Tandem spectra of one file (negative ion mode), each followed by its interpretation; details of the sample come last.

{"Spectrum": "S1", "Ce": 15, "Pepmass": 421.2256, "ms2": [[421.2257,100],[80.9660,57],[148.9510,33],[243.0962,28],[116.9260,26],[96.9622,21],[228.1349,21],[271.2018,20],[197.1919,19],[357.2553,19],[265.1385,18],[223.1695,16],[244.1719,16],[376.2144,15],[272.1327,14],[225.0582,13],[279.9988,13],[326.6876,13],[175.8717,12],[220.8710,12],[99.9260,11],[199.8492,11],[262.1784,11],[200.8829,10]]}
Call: Best ion formula, uncertain: C20H37O7S-. A better scan would help confirm this. Some main peaks are unassigned, so the spectrum may be mixed. RT = 7.4 min

{"Spectrum": "S2", "Ce": 15, "Pepmass": 267.1239, "ms2": [[179.1439,100,"C12H19O-"],[223.1346,70,"C13H19O3-"],[224.1378,27],[180.1474,12],[177.1292,10,"C12H17O-"],[96.9593,7],[125.0968,5,"C8H13O-"],[109.0675,4],[163.1131,4,"C11H15O-"],[164.1174,4],[205.1207,4],[95.0123,4],[179.2013,3],[212.0669,3],[108.0534,3],[267.1267,3,"C14H19O5- precursor"],[249.1096,2],[200.1099,2],[100.0250,2],[162.1406,2],[102.1231,2],[149.8967,2],[258.2425,2],[134.9194,1]]}
Call: C14H19O5-; most likely C14H20O5 as [M-H]-. No structure assigned. A better scan would help confirm this. Confidence 0.83. RT = 7.7 min.
Possible structures for C14H20O5 [M-H]- (probability): CCCCCc1oc(CCC(=O)O)c(C(=O)O)c1C: 0.31 | 2-(1-carboxyethyl)-4-methyl-5-pentylfuran-3-carboxylic acid, CCCCCc1oc(C(C)C(=O)O)c(C(=O)O)c1C: 0.03 | not listed: 0.66

{"Spectrum": "S3", "Ce": 15, "Pepmass": 224.0619, "ms2": [[96.9612,100,"HO4S-"],[161.9109,43],[138.6521,16],[205.0552,16]]}
Call: C7H14NO5S-; most likely C7H15NO5S as [M-H]-. No structure assigned. A better scan would help confirm this. Confidence 0.74. RT = 7.6 min

{"Spectrum": "S4", "Ce": 15, "Pepmass": 420.2495, "ms2": [[374.2431,100,"C21H32N3O3-"],[183.1423,6],[290.1866,5,"C16H24N3O2-"],[232.1114,4],[116.9288,4],[272.1278,4],[329.1104,4],[375.3251,3],[375.8758,3],[325.1721,3],[297.0192,3],[176.8722,3],[285.0767,3],[317.0814,3],[292.9141,2],[309.7704,2],[375.2364,2],[291.2377,2],[374.2100,2],[375.2091,2],[233.1601,2],[376.2511,2],[375.2442,2],[337.1223,2],[374.2823,2],[376.2347,2]]}
Call: Best ion formula, uncertain: C22H34N3O5-. Another ion of the same compound would help confirm this. Confidence 0.87. RT = 7.8 min

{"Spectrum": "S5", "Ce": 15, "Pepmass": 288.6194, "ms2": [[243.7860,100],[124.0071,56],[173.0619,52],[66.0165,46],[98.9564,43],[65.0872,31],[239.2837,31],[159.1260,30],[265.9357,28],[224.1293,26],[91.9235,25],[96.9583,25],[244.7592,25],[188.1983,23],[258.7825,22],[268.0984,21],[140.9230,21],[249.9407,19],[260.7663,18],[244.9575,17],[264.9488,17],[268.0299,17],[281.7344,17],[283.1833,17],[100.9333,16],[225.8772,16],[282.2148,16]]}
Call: Reads as multiply charged ion. Another ion of the same compound would help confirm this. Confidence 0.90. RT = 8.1 min

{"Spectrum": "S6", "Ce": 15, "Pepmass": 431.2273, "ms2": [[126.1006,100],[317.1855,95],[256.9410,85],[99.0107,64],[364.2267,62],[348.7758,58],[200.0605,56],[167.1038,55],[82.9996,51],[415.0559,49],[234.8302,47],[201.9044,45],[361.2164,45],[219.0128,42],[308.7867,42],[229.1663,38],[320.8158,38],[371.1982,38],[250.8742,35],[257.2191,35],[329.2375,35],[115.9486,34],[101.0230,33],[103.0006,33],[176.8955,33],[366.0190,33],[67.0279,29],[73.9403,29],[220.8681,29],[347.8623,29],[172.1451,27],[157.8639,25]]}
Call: Best ion formula, uncertain: C21H35O9-. Another ion of the same compound would help confirm this. Some main peaks are unassigned, so the spectrum may be mixed. RT = 7.4 min

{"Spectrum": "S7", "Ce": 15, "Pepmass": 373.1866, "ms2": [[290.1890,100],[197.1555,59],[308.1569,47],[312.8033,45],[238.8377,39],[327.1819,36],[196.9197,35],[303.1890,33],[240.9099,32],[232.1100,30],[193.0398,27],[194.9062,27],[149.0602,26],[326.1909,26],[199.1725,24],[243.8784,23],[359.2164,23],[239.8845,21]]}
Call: Best ion formula, uncertain: C18H29O8-. A better scan would help confirm this. Some main peaks are unassigned, so the spectrum may be mixed. RT = 7.7 min

{"Spectrum": "S8", "Ce": 15, "Pepmass": 534.2487, "ms2": [[534.2486,100,"C26H41NNaO7S- precursor"],[96.9599,6,"HO4S-"],[437.2357,1],[411.2657,1],[414.2992,1,"C24H41NNaO3-"],[349.2758,1],[502.4088,1],[439.2375,1],[112.9860,1,"C2H2NaO4-"]]}
Call: [M+Na-2H]- of C26H43NO7S; best candidate, uncertain: Sulfoglycolithocholic acid, CC(CCC(=O)NCC(=O)O)C1CCC2C3CCC4CC(OS(=O)(=O)O)CCC4(C)C3CCC12C. Another ion of the same compound would help confirm this. Confidence 0.52. RT = 7.6 min

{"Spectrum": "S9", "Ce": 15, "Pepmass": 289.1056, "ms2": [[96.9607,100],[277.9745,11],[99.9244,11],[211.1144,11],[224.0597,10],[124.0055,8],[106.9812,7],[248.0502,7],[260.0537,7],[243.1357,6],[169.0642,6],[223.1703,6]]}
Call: Composition C14H18NaO5-; not identified further. Another ion of the same compound would help confirm this. Some main peaks are unassigned, so the spectrum may be mixed. RT = 7.8 min

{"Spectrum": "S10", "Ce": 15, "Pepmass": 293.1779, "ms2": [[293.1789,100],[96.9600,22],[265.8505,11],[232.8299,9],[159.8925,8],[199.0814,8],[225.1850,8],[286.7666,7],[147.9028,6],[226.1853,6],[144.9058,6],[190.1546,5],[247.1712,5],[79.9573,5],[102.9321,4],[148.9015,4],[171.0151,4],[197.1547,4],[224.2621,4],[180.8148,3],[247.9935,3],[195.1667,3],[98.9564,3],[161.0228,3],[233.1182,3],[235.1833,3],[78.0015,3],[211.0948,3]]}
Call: Best ion formula, uncertain: C14H29O4S-. A better scan would help confirm this. RT = 7.9 min

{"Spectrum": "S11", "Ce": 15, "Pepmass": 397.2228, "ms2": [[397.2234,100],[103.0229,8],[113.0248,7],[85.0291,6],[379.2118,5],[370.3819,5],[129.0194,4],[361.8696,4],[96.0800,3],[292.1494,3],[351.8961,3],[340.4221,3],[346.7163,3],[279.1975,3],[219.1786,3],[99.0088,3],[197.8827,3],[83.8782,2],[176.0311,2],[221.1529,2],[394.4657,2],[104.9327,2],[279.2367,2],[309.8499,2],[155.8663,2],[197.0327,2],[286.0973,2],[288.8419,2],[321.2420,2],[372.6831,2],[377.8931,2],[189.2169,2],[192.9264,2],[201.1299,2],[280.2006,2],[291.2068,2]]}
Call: Best ion formula, uncertain: C21H33O7-. RT = 7.7 min

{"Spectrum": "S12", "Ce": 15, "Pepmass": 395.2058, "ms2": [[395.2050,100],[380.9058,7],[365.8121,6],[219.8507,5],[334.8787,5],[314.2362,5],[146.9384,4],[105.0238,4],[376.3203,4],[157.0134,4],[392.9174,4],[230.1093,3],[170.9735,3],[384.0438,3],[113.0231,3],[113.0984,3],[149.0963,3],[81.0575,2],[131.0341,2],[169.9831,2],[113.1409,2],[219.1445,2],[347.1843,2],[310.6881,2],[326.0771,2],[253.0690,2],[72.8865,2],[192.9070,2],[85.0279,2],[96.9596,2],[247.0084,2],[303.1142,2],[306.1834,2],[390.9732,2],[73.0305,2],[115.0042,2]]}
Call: Best ion formula, uncertain: C21H31O7-. A better scan would help confirm this. RT = 7.5 min

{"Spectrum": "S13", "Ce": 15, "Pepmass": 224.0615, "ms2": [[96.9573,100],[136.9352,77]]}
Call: Best ion formula, uncertain: C7H14NO5S-. A better scan would help confirm this. Some main peaks are unassigned, so the spectrum may be mixed. The spectrum may be mixed. RT = 8.0 min

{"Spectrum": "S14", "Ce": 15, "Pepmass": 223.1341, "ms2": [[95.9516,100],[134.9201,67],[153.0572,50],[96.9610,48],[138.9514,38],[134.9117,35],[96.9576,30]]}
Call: Best ion formula, uncertain: C13H19O3-. Some main peaks are unassigned, so the spectrum may be mixed. RT = 7.8 min

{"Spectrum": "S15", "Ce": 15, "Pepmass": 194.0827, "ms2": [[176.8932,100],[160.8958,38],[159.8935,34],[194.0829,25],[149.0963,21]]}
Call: Composition C10H12NO3-; not identified further. A better scan would help confirm this. Some main peaks are unassigned, so the spectrum may be mixed. RT = 8.0 min

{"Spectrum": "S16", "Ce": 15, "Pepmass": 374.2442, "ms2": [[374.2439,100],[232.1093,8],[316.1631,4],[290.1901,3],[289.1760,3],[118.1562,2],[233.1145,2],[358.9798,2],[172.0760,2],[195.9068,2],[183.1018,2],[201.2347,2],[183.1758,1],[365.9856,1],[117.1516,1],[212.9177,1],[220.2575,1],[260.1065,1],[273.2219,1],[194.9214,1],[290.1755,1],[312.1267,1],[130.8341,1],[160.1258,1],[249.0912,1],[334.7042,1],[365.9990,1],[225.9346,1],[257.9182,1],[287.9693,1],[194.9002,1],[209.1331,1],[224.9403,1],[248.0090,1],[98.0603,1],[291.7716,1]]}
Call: Best ion formula, uncertain: C21H32N3O3-. A better scan would help confirm this. RT = 7.8 min

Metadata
Acquired on: Waters SYNAPT G2-S
